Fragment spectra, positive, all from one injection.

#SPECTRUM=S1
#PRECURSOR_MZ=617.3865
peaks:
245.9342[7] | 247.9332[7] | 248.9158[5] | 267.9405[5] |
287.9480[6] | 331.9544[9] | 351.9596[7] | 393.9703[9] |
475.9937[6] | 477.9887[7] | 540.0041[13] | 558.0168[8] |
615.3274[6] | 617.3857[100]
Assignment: Ion formula probably C30H58NaO11+. A better scan would help confirm this. It comes off at 4.3 min.

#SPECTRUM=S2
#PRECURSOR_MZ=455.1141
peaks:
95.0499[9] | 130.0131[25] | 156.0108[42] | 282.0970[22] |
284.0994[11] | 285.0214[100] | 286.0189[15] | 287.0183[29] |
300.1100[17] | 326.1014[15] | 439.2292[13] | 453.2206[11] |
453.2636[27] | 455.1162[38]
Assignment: Likely formula C19H23ClN4O5S ([M+H]+, ion C19H24ClN4O5S+). A better scan would help confirm this. It comes off at 4.4 min.
Possible structures for C19H23ClN4O5S [M+H]+ (probability): O=C(O)CCCCCCCC(=O)Nc1ccc(S(=O)(=O)Nc2ccc(Cl)nn2)cc1 (in silico) 13%; none of these 87%
Assigned peaks: 455.1162 = C19H24ClN4O5S+ (precursor); 326.1014 = C18H16NO5+ (loss of CH8ClN3S); 300.1100 = C13H19ClN3O3+ (loss of C6H5NO2S); 287.0183 = C9H8ClN4O5+ (loss of C10H16S); 284.0994 = C9H19ClN3O5+ (loss of C10H5NS); 156.0108 = C6H6NO2S+; 130.0131 = C4H4NO4+; 95.0499 = C6H7O+

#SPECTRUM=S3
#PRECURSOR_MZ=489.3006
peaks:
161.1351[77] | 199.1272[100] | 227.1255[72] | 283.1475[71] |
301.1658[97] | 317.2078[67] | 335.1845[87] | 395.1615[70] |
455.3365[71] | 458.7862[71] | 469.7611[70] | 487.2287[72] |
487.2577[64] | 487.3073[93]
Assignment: Ion formula probably C27H46NaO4S+. Some main peaks are unassigned, so the spectrum may be mixed. It comes off at 4.1 min.

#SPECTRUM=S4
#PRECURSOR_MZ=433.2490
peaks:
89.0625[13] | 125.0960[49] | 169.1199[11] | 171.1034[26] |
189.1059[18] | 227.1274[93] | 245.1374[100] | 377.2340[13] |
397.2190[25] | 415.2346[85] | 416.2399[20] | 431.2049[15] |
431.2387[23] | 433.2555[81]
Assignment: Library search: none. Formula: undetermined. Low-mass fragments fit 125.0960 C8H13O+. It comes off at 4.1 min.

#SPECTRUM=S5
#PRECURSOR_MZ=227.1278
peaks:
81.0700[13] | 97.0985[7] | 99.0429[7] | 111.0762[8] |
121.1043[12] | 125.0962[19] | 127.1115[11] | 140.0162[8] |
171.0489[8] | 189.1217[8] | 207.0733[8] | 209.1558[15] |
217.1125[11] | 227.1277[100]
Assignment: The ion is C12H19O4+. It comes off at 4.2 min.

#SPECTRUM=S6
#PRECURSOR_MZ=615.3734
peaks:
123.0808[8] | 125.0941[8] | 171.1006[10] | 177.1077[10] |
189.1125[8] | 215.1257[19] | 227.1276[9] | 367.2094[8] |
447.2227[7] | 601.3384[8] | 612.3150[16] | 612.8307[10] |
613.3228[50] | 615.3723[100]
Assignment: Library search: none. Formula: undetermined. Low-mass fragments fit 123.0808 C8H11O+. It comes off at 4.5 min.

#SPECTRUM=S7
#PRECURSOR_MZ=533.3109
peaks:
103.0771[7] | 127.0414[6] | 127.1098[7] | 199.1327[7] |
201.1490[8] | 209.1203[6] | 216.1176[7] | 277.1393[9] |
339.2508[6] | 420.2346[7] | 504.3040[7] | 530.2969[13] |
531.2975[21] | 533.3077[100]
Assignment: Ion formula probably C30H45O8+. A better scan would help confirm this. It comes off at 4.3 min.

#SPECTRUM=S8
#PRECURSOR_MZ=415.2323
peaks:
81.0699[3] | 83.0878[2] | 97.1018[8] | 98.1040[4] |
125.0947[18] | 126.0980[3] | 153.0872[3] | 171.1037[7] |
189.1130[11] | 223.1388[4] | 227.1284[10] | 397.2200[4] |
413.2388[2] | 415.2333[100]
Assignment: The ion is C21H35O8+. Another ion of the same compound would help confirm this. It comes off at 4.1 min.

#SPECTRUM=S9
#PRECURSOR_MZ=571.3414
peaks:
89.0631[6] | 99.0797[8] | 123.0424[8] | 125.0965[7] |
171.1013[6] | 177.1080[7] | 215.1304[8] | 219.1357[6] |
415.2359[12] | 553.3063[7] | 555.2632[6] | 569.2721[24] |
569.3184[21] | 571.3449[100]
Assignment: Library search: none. Formula: undetermined. Low-mass fragments fit 171.1013 C9H15O3+, 125.0965 C8H13O+. It comes off at 4.5 min.

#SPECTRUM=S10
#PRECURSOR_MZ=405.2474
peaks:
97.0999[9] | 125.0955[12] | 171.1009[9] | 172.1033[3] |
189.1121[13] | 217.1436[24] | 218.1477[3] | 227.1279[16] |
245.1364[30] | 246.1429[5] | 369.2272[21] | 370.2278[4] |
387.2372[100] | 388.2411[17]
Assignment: Ion formula probably C20H37O8+. It comes off at 4.0 min.
Assigned peaks: 387.2372 = C20H35O7+ (loss of H2O); 369.2272 = C20H33O6+ (loss of 2 H2O); 227.1279 = C12H19O4+ (loss of C8H18O4); 217.1436 = C11H21O4+ (loss of C9H16O4); 189.1121 = C9H17O4+; 171.1009 = C9H15O3+; 125.0955 = C8H13O+

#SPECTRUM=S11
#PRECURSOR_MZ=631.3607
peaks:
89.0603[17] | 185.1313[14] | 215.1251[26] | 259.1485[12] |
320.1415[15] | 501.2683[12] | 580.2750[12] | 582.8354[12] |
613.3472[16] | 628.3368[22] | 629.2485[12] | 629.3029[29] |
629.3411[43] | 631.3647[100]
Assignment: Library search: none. Formula: undetermined. Losses from the precursor: H2O to 613.3472. It comes off at 4.3 min.

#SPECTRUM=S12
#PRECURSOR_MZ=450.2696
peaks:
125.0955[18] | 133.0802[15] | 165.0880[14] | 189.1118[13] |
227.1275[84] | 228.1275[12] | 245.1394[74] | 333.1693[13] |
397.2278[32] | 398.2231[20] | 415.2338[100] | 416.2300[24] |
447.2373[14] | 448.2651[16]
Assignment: The ion is C21H40NO9+. A better scan would help confirm this. It comes off at 4.2 min.

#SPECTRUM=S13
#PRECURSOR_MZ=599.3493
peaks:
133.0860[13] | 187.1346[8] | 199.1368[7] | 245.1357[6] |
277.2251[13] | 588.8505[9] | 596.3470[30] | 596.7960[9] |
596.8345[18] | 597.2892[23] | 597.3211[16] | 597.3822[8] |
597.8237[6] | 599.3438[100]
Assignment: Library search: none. Formula: undetermined. Low-mass fragments fit 133.0860 C6H13O3+. It comes off at 4.4 min.

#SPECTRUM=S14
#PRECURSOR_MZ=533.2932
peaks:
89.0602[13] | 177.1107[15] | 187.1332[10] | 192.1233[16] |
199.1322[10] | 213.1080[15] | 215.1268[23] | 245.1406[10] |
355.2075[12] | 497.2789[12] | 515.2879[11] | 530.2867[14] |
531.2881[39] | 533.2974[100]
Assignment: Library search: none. Formula: undetermined. Low-mass fragments fit 89.0602 C4H9O2+. It comes off at 4.4 min.

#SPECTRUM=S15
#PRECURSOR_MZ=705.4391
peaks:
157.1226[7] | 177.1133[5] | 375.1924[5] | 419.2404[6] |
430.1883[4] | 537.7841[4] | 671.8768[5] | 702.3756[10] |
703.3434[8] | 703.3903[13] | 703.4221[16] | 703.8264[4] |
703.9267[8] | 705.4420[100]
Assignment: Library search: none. Formula: undetermined. Low-mass fragments fit 157.1226 C9H17O2+. It comes off at 4.3 min.

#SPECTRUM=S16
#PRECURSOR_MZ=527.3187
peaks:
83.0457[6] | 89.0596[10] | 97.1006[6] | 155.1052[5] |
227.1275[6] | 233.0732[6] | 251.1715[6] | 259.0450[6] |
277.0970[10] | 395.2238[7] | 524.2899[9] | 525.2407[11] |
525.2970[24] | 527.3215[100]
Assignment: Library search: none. Formula: undetermined. Low-mass fragments fit 97.1006 C7H13+, 89.0596 C4H9O2+. It comes off at 4.5 min.

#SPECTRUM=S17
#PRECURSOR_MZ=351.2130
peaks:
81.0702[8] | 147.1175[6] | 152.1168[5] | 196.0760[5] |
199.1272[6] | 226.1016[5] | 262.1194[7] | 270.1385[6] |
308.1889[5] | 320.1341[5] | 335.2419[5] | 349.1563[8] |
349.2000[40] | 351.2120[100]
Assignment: Ion formula probably C18H32NaO5+. A better scan would help confirm this. It comes off at 4.2 min.

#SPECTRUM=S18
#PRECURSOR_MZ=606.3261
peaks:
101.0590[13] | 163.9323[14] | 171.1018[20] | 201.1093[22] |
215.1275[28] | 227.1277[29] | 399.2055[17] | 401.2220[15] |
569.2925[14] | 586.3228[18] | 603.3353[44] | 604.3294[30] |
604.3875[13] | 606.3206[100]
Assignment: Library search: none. Formula: undetermined. Low-mass fragments fit 171.1018 C9H15O3+. It comes off at 4.4 min.

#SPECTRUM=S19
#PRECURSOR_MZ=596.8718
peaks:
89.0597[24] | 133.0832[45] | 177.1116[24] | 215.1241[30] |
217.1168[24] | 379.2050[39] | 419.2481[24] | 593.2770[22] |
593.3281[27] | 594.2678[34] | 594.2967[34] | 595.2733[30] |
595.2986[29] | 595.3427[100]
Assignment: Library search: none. Formula: undetermined. Low-mass fragments fit 89.0597 C4H9O2+. It comes off at 4.4 min.

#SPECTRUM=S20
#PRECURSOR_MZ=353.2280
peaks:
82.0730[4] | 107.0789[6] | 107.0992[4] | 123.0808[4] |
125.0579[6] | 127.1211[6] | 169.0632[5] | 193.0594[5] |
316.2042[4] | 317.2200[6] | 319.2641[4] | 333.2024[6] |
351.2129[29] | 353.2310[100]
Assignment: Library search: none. Formula: undetermined. Low-mass fragments fit 123.0808 C8H11O+. It comes off at 4.0 min.

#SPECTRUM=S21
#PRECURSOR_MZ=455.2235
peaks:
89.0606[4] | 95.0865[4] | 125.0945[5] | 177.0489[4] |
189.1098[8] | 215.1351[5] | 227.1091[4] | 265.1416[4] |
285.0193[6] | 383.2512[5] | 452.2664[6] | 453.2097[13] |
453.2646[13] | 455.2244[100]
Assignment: Ion formula probably C21H36NaO9+. A better scan would help confirm this. It comes off at 4.1 min.

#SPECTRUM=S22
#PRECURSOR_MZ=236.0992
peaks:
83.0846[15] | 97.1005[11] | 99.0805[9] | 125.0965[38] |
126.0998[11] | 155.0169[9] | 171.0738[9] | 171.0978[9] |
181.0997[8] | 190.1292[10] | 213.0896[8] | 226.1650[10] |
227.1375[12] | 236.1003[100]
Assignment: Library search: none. Formula: undetermined. Low-mass fragments fit 99.0805 C6H11O+, 83.0846 C6H11+. It comes off at 4.2 min.

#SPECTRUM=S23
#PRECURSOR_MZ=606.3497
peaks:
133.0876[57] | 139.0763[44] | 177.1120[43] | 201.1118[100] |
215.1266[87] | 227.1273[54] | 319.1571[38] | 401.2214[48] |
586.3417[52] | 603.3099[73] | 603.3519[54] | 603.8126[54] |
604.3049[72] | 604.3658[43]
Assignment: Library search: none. Formula: undetermined. Losses from the precursor: HF to 586.3417. It comes off at 4.4 min.

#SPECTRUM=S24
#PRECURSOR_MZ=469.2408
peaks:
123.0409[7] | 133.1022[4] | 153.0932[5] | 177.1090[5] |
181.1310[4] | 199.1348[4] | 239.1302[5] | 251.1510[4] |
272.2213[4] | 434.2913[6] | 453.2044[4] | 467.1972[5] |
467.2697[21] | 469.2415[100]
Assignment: The ion is C22H38NaO9+. Another ion of the same compound would help confirm this. It comes off at 4.4 min.

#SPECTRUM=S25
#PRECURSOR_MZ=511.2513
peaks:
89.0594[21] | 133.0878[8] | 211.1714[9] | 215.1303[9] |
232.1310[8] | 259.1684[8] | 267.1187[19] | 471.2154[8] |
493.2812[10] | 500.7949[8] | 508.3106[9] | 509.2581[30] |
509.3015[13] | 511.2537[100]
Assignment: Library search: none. Formula: undetermined. Low-mass fragments fit 89.0594 C4H9O2+. It comes off at 4.2 min.

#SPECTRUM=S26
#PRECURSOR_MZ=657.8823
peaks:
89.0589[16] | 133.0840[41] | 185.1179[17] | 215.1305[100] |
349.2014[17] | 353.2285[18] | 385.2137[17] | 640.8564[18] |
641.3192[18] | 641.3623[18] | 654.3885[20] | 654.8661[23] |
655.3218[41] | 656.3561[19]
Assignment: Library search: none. Formula: undetermined. Losses from the precursor: NH3 to 640.8564. Low-mass fragments fit 89.0589 C4H9O2+. It comes off at 4.0 min.

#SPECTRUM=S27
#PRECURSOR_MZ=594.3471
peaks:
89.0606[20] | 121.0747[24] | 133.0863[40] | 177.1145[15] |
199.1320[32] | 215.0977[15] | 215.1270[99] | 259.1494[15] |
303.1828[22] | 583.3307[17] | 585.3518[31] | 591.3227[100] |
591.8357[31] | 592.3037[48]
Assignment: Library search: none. Formula: undetermined. Low-mass fragments fit 133.0863 C6H13O3+. It comes off at 4.0 min.

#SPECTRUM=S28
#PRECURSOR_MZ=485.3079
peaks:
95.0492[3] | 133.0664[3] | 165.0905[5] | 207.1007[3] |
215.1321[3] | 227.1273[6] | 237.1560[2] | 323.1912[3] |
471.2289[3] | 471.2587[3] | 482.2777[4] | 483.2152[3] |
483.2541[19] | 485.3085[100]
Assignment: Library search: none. Formula: undetermined. Low-mass fragments fit 95.0492 C6H7O+. It comes off at 4.1 min.

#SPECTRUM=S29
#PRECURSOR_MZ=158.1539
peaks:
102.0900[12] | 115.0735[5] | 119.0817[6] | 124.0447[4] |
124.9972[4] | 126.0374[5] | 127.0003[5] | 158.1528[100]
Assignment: Ion formula probably C9H20NO+. It comes off at 4.2 min.
